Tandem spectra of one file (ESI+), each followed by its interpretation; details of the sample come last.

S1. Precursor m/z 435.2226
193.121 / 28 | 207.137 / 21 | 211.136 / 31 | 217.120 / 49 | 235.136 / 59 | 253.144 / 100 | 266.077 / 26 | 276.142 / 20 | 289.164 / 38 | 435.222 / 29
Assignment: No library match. Ranked ion formulas (unconfirmed): C21H31N4O6+ (100% of fragment height). Losses from the precursor: C6H10O4 to 289.164. Elutes at 2.6 min.

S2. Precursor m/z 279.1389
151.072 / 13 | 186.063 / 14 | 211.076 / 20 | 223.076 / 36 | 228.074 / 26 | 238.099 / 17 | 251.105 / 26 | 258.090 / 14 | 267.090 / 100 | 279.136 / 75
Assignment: Best ion formula, uncertain: C19H19O2+. This scan alone may not settle the call. Elutes at 2.9 min.

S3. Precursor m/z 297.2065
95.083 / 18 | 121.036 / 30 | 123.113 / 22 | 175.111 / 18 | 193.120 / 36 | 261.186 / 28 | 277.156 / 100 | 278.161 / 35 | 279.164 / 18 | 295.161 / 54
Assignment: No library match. Formula: undetermined. Losses from the precursor: 2 H2O to 261.186. Elutes at 2.9 min.

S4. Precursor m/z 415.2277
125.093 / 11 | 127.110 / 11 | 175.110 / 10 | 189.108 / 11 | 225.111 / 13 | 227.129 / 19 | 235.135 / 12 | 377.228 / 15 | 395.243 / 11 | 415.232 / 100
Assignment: Best ion formula, uncertain: C21H35O8+. This scan alone may not settle the call. Elutes at 3.5 min.

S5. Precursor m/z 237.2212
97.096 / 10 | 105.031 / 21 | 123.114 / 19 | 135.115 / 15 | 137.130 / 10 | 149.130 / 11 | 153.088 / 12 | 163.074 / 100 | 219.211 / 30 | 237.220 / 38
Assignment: Main product ions: 219.211 C16H27+, 135.115 C10H15+. Best ion formula, uncertain: C16H29O+. Some main peaks are unassigned, so the spectrum may be mixed. Elutes at 4.4 min.

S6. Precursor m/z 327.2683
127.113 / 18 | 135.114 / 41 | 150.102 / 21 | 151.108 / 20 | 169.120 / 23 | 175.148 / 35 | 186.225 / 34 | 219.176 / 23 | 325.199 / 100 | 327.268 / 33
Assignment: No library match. Formula: undetermined. Small ions: 127.113 C8H15O+. Elutes at 6.0 min.

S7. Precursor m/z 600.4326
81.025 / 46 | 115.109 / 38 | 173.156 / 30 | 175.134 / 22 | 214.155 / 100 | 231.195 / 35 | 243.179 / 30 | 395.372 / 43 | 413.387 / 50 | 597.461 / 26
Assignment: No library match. Formula: undetermined. Elutes at 6.3 min.

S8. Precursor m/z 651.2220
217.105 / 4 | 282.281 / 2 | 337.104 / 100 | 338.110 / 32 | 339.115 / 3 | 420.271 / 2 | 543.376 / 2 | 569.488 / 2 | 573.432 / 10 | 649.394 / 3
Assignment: [2M+Na]+ of C18H18O5, probably Diethylene glycol dibenzoate, O=C(OCCOCCOC(=O)c1ccccc1)c1ccccc1. Another ion of the same compound would help confirm this. Elutes at 7.1 min.

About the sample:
Source: Homo sapiens
MS platform: maXis
Study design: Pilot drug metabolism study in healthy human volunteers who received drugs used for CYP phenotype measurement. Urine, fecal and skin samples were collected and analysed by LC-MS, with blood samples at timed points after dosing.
Sample metadata: clinical group: healthy; material: skin
Dataset: DrugMetabolism
